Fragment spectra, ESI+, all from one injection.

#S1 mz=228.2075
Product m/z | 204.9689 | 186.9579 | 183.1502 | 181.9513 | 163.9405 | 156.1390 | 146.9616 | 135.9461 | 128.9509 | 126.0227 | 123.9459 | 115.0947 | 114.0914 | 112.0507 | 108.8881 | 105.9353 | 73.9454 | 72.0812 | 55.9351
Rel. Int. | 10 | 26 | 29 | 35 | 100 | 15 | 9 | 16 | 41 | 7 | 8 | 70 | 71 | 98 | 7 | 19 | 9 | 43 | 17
Best ion formula, uncertain: C12H26N3O+. The call may need more than this one scan. Some main peaks are unassigned, so the spectrum may be mixed. tR 0.7 min.

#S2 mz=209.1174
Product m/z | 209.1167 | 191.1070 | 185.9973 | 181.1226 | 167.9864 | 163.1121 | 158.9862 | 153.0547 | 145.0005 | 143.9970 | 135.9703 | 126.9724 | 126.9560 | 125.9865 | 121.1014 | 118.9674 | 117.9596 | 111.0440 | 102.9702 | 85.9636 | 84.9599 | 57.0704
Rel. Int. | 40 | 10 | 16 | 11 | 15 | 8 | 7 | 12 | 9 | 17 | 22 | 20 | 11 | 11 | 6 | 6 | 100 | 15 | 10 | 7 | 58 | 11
Best ion formula, uncertain: C12H17O3+. Some main peaks are unassigned, so the spectrum may be mixed. tR 9.2 min.

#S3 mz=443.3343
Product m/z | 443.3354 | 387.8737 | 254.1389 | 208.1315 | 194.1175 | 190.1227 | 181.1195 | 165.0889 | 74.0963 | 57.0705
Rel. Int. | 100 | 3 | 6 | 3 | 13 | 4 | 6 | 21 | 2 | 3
C23H48NaO6+; most likely C23H48O6 as [M+Na]+. No structure assigned. Class: Organooxygen compounds. Another ion of the same compound would help confirm this. tR 9.7 min.
Peaks:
  443.3354 = C23H48NaO6+ (precursor)
  181.1195 = C9H18NaO2+
  57.0705 = C4H9+

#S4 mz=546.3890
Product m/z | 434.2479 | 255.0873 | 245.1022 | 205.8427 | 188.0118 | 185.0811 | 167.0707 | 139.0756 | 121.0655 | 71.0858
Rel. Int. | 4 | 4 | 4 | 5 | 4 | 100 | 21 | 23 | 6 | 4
No confident match or formula. tR 10.6 min.

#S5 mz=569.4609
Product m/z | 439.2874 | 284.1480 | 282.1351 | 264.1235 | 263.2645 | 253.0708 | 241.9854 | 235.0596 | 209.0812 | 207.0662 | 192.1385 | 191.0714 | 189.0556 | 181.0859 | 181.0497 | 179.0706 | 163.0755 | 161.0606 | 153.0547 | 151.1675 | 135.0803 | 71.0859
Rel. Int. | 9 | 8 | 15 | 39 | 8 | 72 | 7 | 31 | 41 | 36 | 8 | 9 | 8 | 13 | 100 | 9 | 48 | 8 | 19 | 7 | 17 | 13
Unassigned. tR 10.6 min.

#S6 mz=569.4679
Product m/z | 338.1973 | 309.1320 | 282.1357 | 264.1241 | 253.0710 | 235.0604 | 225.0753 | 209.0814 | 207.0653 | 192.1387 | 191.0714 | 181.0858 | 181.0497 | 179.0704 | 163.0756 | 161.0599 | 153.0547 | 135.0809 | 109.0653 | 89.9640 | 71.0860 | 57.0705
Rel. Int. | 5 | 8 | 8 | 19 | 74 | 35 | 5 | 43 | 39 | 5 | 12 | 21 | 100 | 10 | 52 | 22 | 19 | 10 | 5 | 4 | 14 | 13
Unassigned. tR 10.6 min.

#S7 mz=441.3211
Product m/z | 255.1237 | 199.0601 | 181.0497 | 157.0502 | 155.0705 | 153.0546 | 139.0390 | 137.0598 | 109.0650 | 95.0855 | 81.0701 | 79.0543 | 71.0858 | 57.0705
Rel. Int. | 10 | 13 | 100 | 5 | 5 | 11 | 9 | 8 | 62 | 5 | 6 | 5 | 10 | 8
Best ion formula, uncertain: C25H45O6+. tR 10.6 min.
Peaks:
  255.1237 = C13H19O5+
  199.0601 = C9H11O5+
  181.0497 = C9H9O4+
  157.0502 = C7H9O4+
  155.0705 = C8H11O3+
  153.0546 = C8H9O3+
  139.0390 = C7H7O3+
  137.0598 = C8H9O2+
  109.0650 = C7H9O+
  95.0855 = C7H11+
  81.0701 = C6H9+
  79.0543 = C6H7+
  71.0858 = C5H11+
  57.0705 = C4H9+
Possible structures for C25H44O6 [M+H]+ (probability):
  3,4-bis(2-ethylhexoxycarbonyl)cyclohexane-1-carboxylic acid, CCCCC(CC)COC(=O)C1CCC(C(=O)O)CC1C(=O)OCC(CC)CCCC 9%
  3,5-bis(2-ethylhexoxycarbonyl)cyclohexane-1-carboxylic acid, CCCCC(CC)COC(=O)C1CC(C(=O)O)CC(C(=O)OCC(CC)CCCC)C1 5%
  2,5-bis(2-ethylhexoxycarbonyl)cyclohexane-1-carboxylic acid, CCCCC(CC)COC(=O)C1CCC(C(=O)OCC(CC)CCCC)C(C(=O)O)C1 5%
  CC(C)CCCCCOC(=O)C1CCC(C(=O)O)CC1C(=O)OCCCCCC(C)C 4%
  3,4-bis(octoxycarbonyl)cyclohexane-1-carboxylic acid, CCCCCCCCOC(=O)C1CCC(C(=O)O)CC1C(=O)OCCCCCCCC 3%
  other 74%

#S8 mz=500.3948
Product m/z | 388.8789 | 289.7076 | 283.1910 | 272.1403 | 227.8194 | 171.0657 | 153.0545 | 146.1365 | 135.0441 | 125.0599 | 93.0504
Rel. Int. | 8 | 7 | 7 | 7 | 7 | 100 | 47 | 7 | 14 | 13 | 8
C28H54NO6+; most likely C28H50O6 as [M+NH4]+. No structure assigned. Class: Carboxylic acids and derivatives. tR 10.7 min.
Peaks:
  283.1910 = C16H27O4+
  171.0657 = C8H11O4+
  153.0545 = C8H9O3+
  135.0441 = C8H7O2+
  125.0599 = C7H9O2+

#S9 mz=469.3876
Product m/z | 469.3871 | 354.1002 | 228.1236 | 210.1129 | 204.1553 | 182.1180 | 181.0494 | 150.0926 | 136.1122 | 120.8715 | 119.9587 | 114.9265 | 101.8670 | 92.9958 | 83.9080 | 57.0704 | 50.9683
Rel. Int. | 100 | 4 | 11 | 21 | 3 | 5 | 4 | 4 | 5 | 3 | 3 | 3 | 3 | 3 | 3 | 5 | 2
Ion formula C26H54NaO5+; adduct and structure open. Another ion of the same compound would help confirm this. tR 10.8 min.

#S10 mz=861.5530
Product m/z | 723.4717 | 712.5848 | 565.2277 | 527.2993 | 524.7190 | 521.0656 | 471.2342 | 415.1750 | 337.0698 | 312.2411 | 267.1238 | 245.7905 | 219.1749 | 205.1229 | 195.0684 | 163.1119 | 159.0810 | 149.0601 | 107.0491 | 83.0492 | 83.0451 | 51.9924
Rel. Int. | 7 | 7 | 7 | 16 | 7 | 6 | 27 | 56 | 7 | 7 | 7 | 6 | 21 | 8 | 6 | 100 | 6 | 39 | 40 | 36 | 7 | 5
Unknown. tR 10.9 min.

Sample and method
Organism or sample type: Mus musculus
Instrument: Q Exactive
Preparation in this study: Microflow LC on a Q Exactive.
Study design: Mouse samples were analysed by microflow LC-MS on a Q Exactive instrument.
Method: microflow LC, Q Exactive
Data set: 07192021 samples QE data
